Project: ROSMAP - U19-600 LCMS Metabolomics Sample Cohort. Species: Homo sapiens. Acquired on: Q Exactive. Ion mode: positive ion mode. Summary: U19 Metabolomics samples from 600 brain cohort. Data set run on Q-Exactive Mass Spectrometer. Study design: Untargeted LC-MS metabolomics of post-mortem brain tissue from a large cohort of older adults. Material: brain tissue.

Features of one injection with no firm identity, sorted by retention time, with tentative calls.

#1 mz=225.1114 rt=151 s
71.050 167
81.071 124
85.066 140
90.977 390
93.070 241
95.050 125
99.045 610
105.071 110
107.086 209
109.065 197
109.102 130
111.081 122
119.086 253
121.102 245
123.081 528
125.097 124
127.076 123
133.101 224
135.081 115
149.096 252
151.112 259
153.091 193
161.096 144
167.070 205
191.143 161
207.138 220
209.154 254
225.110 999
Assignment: Losses from the precursor: CH2O2 + H2O to 161.096, C2H2O3 to 151.112, C5H8O4 to 93.070. Fragments with one fitting formula: 151.112 C10H15O+, 149.096 C10H13O+, 135.081 C9H11O+, 133.101 C10H13+, 127.076 C7H11O2+, 125.097 C8H13O+, 123.081 C8H11O+, 121.102 C9H13+, 119.086 C9H11+, 111.081 C7H11O+, 109.102 C8H13+, 109.065 C7H9O+, 107.086 C8H11+, 105.071 C8H9+, 99.045 C5H7O2+, 95.050 C6H7O+, 93.070 C7H9+.

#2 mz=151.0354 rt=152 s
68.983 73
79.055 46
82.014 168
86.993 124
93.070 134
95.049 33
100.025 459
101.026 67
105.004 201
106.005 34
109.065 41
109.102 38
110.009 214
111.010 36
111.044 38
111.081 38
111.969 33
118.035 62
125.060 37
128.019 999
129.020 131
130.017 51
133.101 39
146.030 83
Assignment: Likely magnesium adduct ion: MgC5H7N2O2+.

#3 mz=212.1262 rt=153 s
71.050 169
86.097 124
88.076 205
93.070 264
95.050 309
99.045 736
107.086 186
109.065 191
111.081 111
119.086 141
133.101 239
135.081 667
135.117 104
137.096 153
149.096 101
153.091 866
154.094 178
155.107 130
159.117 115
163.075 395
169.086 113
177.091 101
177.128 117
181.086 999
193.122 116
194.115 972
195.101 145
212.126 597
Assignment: Losses from the precursor: NH3 to 195.101, H2O to 194.115. Fragments with one fitting formula: 137.096 C9H13O+, 88.076 C4H10NO+, 86.097 C5H12N+.

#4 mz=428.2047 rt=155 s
60.082 46 C3H10N+
86.097 151 C5H12N+
104.107 848 C5H14NO+
105.111 57
125.000 55 C2H6O4P+
184.073 999 C5H15NO4P+
185.077 61
410.195 44 C17H33NO8P+ (H2O lost)
428.205 133 C17H35NO9P+ (precursor)
Assignment: Probably LPC 9:1;O2, C17H34NO9P, as [M+H]+.

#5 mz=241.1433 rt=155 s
71.050 213 C4H7O+
95.050 268 C6H7O+
95.086 223 C7H11+
97.065 337 C6H9O+
99.045 999 C5H7O2+
107.086 266 C8H11+
109.065 205 C7H9O+
111.081 222 C7H11O+
119.086 361 C9H11+
123.081 290 C8H11O+
127.075 199 C7H11O2+
128.071 200
135.080 188 C9H11O+
137.096 304 C9H13O+
139.075 245 C8H11O2+
149.096 284 C10H13O+ (C3H8O3 lost)
161.096 350 C11H13O+ (C2H8O3 lost)
163.112 220 C11H15O+ (C2H6O3 lost)
165.091 305 C10H13O2+ (C3H8O2 lost)
179.107 198 C11H15O2+ (C2H6O2 lost)
189.091 388 C12H13O2+ (CH8O2 lost)
199.030 304
205.122 200 C13H17O2+ (2 H2O lost)
207.102 298 C12H15O3+ (CH6O lost)
207.138 309
223.133 276 C13H19O3+ (H2O lost)
224.038 587
241.141 261
Assignment: Likely formula C13H20O4 ([M+H]+, ion C13H21O4+).

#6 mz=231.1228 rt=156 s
55.055 209 C4H7+
57.034 91 C3H5O+
67.055 41 C5H7+
69.071 133 C5H9+
79.055 52 C6H7+
83.086 999 C6H11+
84.089 68
93.070 82 C7H9+
95.086 71 C7H11+
97.065 31
107.086 37
111.081 503 C7H11O+
112.084 36
121.065 49 C8H9O+
121.101 89 C9H13+
129.091 97 C7H13O2+
139.075 116 C8H11O2+ (C3H8O3 lost)
149.096 69 C10H13O+ (CH6O4 lost)
157.086 406 C8H13O3+ (C3H6O2 lost)
167.107 73 C10H15O2+ (CH2O2 + H2O lost)
170.118 100
175.097 612 C8H15O4+ (C3H4O lost)
176.100 45
184.170 182
185.173 69
213.112 366 C11H17O4+ (H2O lost)
214.116 58
231.123 418 C11H19O5+ (precursor)
Assignment: Likely formula C11H18O5 ([M+H]+, ion C11H19O5+).
Candidates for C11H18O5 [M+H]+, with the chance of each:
  8-(oxiran-2-ylmethoxy)-8-oxooctanoic acid, O=C(O)CCCCCCC(=O)OCC1CO1 0.28
  not listed 0.72

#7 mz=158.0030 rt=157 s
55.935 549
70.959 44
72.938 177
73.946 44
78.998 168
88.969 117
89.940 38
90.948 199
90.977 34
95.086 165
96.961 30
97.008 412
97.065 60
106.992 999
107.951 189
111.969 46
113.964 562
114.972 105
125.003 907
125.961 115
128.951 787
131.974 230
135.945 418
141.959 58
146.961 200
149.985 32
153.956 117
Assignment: Likely iron adduct ion: FeC5H10O2+.

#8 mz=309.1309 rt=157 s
71.050 46 C4H7O+
77.933 37
79.055 50 C6H7+
91.888 51
95.086 62 C7H11+
99.045 77 C5H7O2+
99.081 55 C6H11O+
107.086 59 C8H11+
108.014 38
109.065 43 C7H9O+
119.086 59 C9H11+
123.081 143 C8H11O+
125.060 49 C7H9O2+
125.097 110 C8H13O+
127.075 34 C7H11O2+
127.112 52 C8H15O+
149.097 47 C10H13O+
153.091 44 C9H13O2+
163.112 51 C11H15O+
165.128 41 C11H17O+
189.127 81 C13H17O+
193.123 42 C12H17O2+
203.107 38 C13H15O2+
234.086 388 C11H15NaO4+•
251.126 67 C12H20NaO4+ (C2H2O2 lost)
275.165 45
291.196 39
309.131 999 C14H22NaO6+ (precursor)
Assignment: Best ion formula, uncertain: C14H22NaO6+.
